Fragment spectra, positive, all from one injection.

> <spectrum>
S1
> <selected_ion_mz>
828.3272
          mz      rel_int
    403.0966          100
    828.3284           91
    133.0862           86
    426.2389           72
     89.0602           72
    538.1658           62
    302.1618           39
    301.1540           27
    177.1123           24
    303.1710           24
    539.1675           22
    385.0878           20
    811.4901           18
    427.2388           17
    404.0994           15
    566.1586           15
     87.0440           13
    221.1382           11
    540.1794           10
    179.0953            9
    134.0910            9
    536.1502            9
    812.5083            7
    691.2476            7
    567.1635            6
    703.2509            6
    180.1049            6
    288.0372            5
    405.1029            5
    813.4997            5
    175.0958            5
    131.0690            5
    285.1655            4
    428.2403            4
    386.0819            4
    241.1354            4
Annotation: Small ions: 133.0862 C6H13O3+, 89.0602 C4H9O2+, 87.0440 C4H7O2+. Commonly read as 133.0862 (polyethylene glycol unit), 89.0602 (polyethylene glycol unit), though other structures fit. Retention time: 3.3 min.

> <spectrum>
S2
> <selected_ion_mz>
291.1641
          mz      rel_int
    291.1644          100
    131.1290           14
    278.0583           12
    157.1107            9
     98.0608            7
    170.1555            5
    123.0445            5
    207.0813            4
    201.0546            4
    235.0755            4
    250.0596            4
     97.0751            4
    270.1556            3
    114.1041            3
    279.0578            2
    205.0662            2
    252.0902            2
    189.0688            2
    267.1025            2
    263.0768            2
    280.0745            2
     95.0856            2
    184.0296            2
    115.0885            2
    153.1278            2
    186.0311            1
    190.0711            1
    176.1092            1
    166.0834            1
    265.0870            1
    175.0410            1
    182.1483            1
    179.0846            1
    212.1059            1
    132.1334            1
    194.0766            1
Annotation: Small ions: 153.1278 C10H17O+, 131.1290 C5H15N4+, 95.0856 C7H11+. Retention time: 3.4 min.

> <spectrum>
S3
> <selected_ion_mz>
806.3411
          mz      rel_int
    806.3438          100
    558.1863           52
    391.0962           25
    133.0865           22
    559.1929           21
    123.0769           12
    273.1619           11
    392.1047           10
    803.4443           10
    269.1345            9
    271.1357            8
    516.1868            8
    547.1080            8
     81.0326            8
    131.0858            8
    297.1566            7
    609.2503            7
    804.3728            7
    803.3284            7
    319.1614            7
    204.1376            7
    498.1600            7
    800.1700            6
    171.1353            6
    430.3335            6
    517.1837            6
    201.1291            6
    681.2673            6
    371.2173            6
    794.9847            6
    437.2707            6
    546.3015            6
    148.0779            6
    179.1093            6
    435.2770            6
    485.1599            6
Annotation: Small ions: 133.0865 C6H13O3+, 131.0858 C10H11+. Commonly read as 133.0865 (polyethylene glycol unit), though other structures fit. Retention time: 3.8 min.

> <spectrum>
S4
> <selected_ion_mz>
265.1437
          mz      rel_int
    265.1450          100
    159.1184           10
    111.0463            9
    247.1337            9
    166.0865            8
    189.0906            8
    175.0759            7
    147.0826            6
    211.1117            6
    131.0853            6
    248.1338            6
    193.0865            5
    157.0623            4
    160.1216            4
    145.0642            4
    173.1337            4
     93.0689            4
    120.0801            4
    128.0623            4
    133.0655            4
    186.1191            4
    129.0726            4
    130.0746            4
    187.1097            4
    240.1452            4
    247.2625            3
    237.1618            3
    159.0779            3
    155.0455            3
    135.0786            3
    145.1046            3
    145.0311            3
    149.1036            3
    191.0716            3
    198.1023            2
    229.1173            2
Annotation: Neutral losses: H2O to 247.1337, 3 H2O to 211.1117. Small ions: 131.0853 C10H11+. Retention time: 2.9 min.

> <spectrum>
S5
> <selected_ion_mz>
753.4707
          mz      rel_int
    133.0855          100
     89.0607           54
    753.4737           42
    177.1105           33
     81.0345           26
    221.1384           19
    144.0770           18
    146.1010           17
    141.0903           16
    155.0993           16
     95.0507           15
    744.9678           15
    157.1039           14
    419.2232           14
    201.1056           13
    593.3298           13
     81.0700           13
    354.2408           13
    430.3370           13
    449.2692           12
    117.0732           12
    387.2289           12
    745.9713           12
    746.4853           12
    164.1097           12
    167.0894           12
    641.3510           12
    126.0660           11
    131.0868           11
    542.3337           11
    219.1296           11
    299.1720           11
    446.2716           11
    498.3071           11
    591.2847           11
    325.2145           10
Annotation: Small ions: 126.0660 C5H8N3O+, 81.0700 C6H9+. Retention time: 3.8 min.

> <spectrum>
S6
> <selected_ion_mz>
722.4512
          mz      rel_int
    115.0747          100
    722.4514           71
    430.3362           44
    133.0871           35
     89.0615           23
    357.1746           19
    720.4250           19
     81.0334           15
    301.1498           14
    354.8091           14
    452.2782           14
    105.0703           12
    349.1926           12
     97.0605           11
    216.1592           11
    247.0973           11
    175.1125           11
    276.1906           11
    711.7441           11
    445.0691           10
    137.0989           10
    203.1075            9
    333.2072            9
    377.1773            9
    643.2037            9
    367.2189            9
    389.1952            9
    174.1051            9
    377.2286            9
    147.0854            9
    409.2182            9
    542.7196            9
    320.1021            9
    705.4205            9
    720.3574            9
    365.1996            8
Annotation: Small ions: 105.0703 C8H9+, 81.0334 C5H5O+. Retention time: 3.9 min.

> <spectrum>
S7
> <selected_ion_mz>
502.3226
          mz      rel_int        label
    115.0751          100   C6H11O2+
    485.2936           51 C22H45O11+
    502.3225           48 C22H48NO11+ (precursor)
    177.1135           16
    116.0779           15
    133.0872           13
    486.3035            9
     89.0583            6
    247.1589            6
    406.7067            6
    221.1328            6    C17H17+
    487.3093            6
    500.2357            6
    134.0926            5
    255.1723            5
    251.1131            4  C10H19O7+
    500.3192            4
    197.0962            4   C14H13O+
    415.2632            4
    281.0653            4
    301.2145            4
    317.1377            4
    368.1549            4
    131.0473            4
    131.0703            4
    221.1669            4
    406.1993            4
    499.7586            4
     99.0494            3
    423.2761            3
    207.1103            3
    362.1399            3
    391.1310            3
    429.2250            3
    466.2596            3
    144.0796            3
Annotation: Tentative composition C22H48NO11+. A better scan would help confirm this. Estimated probability 0.89. Retention time: 3.6 min.

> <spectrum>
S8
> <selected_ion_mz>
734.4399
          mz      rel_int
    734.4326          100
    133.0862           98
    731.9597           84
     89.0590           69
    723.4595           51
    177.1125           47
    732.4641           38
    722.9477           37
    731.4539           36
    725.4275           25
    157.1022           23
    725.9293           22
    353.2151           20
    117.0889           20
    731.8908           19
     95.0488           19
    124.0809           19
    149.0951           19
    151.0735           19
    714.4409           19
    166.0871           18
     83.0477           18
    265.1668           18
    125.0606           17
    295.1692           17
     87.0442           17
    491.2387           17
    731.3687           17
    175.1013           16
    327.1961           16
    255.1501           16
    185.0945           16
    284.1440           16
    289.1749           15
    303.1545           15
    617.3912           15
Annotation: Small ions: 166.0871 C9H12NO2+, 133.0862 C6H13O3+, 89.0590 C4H9O2+, 87.0442 C4H7O2+. Commonly read as 133.0862 (polyethylene glycol unit), 89.0590 (polyethylene glycol unit), though other structures fit. Retention time: 3.8 min.

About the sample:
Organism or sample type: Homo sapiens
MS platform: maXis
Study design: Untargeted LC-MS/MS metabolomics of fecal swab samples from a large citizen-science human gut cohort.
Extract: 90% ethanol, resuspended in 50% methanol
Material: feces
Clinical group: unhealthy (not otherwise specified)
Study: AmericanGut3K dataset
Keywords: Fecal
Repository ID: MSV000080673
